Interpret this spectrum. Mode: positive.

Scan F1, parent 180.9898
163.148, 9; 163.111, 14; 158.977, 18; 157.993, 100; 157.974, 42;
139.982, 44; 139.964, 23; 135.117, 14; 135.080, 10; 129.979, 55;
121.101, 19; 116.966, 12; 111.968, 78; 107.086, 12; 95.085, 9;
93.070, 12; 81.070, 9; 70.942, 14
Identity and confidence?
Likely inorganic or metal-containing ion. This scan alone may not settle the call. Estimated probability 0.78. Retention 0.8 min.

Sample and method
Instrument: Q Exactive
Run type: standard
Method: C18 positive ESI Q Exactive Plus
Dataset: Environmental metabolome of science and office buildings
Keywords: built environment
